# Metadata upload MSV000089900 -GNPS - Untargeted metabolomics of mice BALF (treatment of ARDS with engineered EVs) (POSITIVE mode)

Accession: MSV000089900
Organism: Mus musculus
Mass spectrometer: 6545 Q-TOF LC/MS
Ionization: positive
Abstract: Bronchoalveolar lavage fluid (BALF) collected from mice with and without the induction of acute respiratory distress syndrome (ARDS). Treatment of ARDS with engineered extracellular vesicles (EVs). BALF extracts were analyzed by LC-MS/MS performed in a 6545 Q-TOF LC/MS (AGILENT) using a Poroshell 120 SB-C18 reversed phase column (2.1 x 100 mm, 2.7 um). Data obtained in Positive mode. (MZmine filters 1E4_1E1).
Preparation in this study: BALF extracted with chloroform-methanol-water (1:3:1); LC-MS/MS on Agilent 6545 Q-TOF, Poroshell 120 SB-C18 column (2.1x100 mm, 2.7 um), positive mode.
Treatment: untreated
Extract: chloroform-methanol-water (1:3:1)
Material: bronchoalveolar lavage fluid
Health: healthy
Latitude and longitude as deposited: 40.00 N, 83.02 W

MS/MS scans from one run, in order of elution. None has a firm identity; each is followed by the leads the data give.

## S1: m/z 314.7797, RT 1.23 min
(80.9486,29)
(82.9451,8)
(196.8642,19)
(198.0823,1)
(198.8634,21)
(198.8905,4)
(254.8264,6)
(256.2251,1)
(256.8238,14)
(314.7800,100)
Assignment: Reads as inorganic or metal-containing ion. (p = 0.80)

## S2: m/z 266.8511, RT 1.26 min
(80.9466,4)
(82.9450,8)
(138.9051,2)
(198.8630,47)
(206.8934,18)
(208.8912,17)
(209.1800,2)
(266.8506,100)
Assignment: Reads as inorganic or metal-containing ion. (p = 0.80)

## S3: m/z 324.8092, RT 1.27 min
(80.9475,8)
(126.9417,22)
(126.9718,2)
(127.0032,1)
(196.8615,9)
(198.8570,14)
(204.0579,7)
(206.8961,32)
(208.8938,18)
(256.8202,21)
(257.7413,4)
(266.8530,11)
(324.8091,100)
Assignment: Reads as inorganic or metal-containing ion. (p = 0.80)

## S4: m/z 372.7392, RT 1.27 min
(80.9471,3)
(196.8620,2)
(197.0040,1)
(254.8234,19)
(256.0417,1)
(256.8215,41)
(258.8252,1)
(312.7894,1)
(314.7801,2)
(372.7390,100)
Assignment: Reads as inorganic or metal-containing ion. (p = 0.80)

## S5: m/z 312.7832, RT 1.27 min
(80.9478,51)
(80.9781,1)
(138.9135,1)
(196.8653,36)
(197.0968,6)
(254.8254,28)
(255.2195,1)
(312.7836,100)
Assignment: Reads as salt cluster ion (Cl5Na6+). (p = 0.91)

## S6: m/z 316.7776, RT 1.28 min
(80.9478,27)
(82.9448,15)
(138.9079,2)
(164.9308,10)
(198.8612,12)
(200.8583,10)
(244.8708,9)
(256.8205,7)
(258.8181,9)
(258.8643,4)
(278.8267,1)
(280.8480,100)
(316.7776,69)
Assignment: Reads as inorganic or metal-containing ion. (p = 0.80)

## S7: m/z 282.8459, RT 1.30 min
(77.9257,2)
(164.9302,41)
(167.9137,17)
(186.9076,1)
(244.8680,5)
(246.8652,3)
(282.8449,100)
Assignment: Reads as inorganic or metal-containing ion. A better scan would help confirm this. (p = 0.57)

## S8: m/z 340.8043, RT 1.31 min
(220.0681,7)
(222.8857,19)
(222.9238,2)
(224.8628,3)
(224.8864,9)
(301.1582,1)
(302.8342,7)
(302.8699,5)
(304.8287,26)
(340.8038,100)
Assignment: Reads as inorganic or metal-containing ion. (p = 0.80)

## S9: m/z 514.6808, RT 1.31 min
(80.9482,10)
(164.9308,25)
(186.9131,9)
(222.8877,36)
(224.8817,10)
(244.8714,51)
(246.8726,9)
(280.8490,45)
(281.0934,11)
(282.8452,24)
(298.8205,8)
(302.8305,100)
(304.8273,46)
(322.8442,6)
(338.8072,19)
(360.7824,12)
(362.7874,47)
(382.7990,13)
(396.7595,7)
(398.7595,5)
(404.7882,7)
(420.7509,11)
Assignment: Reads as inorganic or metal-containing ion. (p = 0.80)

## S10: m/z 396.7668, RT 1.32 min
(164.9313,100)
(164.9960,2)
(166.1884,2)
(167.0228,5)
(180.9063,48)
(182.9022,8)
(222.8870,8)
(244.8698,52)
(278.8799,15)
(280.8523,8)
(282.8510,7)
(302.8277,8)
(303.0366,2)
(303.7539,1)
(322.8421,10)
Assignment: Reads as inorganic or metal-containing ion. (p = 0.80)

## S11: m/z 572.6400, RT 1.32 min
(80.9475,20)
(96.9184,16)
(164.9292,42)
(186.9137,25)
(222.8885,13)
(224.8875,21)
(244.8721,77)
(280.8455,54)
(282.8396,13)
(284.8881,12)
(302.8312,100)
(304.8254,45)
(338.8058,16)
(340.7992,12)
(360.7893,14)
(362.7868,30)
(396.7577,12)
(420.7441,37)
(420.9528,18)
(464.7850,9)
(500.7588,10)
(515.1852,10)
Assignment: Reads as inorganic or metal-containing ion. (p = 0.80)

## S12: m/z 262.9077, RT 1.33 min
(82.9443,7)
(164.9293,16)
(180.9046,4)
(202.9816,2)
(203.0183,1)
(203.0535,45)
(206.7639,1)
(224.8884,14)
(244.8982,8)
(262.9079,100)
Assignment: Reads as inorganic or metal-containing ion. (p = 0.80)

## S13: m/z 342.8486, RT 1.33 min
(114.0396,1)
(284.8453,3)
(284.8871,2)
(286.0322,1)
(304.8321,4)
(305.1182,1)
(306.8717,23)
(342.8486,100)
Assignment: Reads as inorganic or metal-containing ion. (p = 0.80)

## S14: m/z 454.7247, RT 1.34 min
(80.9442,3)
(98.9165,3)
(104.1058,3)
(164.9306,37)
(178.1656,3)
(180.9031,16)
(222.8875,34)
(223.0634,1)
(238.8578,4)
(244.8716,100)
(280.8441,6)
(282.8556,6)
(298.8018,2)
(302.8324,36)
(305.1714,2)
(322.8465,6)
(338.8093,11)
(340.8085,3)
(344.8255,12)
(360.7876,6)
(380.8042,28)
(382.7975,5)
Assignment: Reads as inorganic or metal-containing ion. (p = 0.80)

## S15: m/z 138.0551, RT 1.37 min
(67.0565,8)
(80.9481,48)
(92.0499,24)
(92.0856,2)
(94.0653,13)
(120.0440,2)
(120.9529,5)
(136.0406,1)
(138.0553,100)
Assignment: Best ion formula, uncertain: C7H8NO2+.

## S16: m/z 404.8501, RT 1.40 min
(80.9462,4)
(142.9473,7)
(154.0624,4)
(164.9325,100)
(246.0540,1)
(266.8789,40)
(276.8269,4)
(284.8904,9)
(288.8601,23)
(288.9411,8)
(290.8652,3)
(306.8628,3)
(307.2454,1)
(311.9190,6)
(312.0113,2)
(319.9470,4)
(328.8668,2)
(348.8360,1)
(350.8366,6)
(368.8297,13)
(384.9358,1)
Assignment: Reads as inorganic or metal-containing ion. (p = 0.80)

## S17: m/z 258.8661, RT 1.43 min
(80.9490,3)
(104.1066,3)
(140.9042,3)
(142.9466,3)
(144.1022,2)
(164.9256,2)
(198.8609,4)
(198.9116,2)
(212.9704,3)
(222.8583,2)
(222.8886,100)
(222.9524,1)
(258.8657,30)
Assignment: Reads as inorganic or metal-containing ion. (p = 0.80)

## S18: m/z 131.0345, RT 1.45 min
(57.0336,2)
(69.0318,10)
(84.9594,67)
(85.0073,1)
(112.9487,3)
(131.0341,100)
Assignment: Composition C5H7O4+; not identified further. A better scan would help confirm this.

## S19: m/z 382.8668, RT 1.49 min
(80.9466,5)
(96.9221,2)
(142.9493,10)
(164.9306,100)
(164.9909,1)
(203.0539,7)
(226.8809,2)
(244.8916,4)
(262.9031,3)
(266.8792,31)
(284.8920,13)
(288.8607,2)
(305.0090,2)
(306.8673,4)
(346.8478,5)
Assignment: Reads as inorganic or metal-containing ion. (p = 0.80)

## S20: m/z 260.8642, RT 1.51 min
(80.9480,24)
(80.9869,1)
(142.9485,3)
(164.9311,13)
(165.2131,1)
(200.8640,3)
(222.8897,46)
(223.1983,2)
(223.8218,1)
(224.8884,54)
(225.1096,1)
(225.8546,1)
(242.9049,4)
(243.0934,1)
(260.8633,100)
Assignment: Reads as inorganic or metal-containing ion. (p = 0.80)

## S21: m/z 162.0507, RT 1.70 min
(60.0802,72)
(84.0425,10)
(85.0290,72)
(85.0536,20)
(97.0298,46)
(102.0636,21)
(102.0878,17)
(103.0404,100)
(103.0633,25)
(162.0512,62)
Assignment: Unknown.

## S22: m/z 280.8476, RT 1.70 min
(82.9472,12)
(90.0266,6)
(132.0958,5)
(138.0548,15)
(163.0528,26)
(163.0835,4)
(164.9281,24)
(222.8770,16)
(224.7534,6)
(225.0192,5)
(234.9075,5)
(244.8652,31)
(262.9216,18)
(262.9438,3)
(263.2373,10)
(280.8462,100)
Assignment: Reads as inorganic or metal-containing ion. A better scan would help confirm this. (p = 0.65)
